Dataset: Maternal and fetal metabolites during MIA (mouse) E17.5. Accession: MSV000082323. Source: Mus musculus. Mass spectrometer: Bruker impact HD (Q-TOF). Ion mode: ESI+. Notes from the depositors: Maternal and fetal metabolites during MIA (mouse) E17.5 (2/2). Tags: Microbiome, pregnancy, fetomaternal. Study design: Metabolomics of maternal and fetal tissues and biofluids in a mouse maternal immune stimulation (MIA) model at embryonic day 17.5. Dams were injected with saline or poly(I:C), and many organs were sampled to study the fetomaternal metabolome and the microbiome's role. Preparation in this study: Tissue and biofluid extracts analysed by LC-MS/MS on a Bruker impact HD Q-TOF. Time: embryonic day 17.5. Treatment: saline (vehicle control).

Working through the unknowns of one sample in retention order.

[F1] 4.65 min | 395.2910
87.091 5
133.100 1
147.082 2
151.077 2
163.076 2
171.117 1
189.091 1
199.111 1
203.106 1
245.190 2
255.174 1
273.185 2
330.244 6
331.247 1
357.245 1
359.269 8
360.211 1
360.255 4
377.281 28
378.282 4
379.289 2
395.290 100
Tentative composition C25H40NaO2+. Another ion of the same compound would help confirm this.
Fragment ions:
  377.281 C25H38NaO+ loss of H2O
  273.185 C18H25O2+ loss of C7H15Na
  255.174 C18H23O+ loss of C7H17NaO
  245.190 C17H25O+ loss of C8H15NaO
  203.106 C13H15O2+ loss of C12H25Na
  189.091 C12H13O2+
  163.076 C10H11O2+

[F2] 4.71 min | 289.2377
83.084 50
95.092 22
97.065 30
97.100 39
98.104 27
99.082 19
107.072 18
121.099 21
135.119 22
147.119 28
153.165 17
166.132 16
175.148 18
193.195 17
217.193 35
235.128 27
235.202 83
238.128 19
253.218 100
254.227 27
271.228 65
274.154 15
Tentative composition C16H33O4+. Much of the strong signal is not assigned to this ion.

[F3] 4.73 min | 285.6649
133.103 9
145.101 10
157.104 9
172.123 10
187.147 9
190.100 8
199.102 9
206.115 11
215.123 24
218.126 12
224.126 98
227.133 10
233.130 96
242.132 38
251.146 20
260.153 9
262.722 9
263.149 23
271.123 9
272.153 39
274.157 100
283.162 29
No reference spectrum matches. Formula: undetermined.

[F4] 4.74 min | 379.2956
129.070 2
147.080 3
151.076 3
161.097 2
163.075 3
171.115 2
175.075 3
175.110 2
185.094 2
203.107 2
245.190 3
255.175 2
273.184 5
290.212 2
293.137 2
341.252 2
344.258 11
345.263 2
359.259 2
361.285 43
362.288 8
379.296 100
Ion C22H39N2O3+, likely [M+H]+ of C22H38N2O3; structure open.
Fragment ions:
  379.296 C22H39N2O3+ (precursor)
  361.285 C22H37N2O2+ loss of H2O
  344.258 C22H34NO2+ loss of H2O + NH3
  290.212 C18H28NO2+ loss of C4H11NO
  245.190 C17H25O+ loss of C5H14N2O2
  203.107 C13H15O2+ loss of C9H24N2O
  175.075 C11H11O2+
  163.075 C10H11O2+
  147.080 C10H11O+

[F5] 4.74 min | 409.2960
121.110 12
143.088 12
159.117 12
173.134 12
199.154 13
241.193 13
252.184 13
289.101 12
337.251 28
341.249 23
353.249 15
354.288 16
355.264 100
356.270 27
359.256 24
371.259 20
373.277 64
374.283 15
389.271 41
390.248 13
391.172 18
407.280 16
Tentative composition C24H41O5+.

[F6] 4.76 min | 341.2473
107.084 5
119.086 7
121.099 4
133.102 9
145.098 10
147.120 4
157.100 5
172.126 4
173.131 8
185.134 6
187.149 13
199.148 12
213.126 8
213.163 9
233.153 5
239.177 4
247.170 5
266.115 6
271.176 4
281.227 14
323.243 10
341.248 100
The ion is C23H33O2+.

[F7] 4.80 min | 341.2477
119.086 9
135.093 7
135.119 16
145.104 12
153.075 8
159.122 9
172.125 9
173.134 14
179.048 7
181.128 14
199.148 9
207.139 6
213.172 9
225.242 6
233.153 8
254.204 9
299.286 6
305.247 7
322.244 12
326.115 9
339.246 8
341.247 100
The ion is C23H33O2+. A better scan would help confirm this.

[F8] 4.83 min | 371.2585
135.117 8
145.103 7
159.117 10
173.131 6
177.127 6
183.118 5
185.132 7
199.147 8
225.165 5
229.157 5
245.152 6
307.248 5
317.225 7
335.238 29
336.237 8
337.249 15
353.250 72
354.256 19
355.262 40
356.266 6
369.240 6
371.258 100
The ion is C24H35O3+. A better scan would help confirm this.

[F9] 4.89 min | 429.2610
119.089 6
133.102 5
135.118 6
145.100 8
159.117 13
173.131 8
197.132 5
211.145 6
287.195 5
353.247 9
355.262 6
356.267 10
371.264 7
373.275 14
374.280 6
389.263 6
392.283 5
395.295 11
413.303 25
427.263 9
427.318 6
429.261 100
The ion is C24H38NaO5+.

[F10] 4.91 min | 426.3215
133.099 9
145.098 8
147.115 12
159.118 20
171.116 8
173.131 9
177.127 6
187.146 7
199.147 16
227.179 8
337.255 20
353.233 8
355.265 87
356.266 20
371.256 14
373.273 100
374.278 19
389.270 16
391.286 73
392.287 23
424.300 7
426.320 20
The ion is C24H44NO5+. A better scan would help confirm this.

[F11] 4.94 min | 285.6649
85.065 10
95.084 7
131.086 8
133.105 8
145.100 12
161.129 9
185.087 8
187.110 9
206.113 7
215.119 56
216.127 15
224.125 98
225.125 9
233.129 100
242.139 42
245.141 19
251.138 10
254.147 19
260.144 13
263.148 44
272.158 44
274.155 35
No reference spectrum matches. Formula: undetermined. Low-mass fragments fit 85.065 C5H9O+.

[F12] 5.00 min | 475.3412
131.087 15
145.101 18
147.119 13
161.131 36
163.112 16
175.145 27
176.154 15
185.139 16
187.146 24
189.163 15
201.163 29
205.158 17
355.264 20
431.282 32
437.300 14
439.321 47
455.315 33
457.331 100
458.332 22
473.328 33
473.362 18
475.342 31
The ion is C29H47O5+. A better scan would help confirm this.

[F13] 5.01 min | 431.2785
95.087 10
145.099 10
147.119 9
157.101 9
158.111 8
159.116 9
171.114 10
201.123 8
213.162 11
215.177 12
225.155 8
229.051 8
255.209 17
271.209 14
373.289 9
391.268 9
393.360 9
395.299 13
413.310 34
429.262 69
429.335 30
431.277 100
Tentative composition C26H39O5+.

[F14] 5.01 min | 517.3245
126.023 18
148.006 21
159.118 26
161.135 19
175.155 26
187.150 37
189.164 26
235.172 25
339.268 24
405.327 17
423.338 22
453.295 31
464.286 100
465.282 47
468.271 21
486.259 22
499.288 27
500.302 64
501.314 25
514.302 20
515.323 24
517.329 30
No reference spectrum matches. Formula: undetermined.

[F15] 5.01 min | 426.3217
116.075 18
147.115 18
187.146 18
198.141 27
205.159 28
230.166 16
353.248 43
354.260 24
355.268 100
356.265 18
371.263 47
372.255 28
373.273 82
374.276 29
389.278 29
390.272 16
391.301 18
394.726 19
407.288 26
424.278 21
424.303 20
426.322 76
Tentative composition C24H44NO5+. Much of the strong signal is not assigned to this ion.

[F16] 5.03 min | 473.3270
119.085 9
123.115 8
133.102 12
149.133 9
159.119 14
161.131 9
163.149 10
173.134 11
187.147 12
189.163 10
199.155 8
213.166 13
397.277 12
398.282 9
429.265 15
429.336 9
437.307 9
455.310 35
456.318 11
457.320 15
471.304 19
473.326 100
The ion is C29H45O5+. A better scan would help confirm this.

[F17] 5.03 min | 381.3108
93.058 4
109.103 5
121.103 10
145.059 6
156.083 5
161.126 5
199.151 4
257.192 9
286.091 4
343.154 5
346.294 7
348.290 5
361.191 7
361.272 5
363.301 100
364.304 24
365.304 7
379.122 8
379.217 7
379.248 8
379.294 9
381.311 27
Tentative composition C22H41N2O3+.
Fragment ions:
  381.311 C22H41N2O3+ (precursor)
  363.301 C22H39N2O2+ loss of H2O

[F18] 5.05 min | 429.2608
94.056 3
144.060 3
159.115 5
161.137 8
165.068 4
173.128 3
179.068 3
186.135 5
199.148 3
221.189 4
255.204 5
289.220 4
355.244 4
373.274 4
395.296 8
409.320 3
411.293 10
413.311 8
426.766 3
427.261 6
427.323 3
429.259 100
The ion is C24H38NaO5+. A better scan would help confirm this.

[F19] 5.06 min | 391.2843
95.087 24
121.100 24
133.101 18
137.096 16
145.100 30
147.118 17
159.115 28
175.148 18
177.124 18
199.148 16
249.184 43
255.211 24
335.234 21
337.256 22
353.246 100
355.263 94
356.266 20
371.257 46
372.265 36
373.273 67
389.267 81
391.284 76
The ion is C24H39O4+.

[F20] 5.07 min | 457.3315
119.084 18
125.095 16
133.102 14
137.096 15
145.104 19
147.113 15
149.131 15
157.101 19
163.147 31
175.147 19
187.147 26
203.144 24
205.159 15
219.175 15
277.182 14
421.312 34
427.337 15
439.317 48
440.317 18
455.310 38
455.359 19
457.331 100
Tentative composition C29H45O4+.

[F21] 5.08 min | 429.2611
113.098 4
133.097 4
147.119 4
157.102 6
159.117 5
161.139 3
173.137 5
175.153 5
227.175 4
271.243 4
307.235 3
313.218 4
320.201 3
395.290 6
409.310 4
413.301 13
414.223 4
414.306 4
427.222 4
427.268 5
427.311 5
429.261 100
The ion is C24H38NaO5+. A better scan would help confirm this.

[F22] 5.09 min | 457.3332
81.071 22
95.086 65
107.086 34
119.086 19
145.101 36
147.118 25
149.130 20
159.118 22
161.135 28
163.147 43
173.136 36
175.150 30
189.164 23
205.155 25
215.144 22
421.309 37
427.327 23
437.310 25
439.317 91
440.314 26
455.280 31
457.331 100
The ion is C29H45O4+. A better scan would help confirm this.
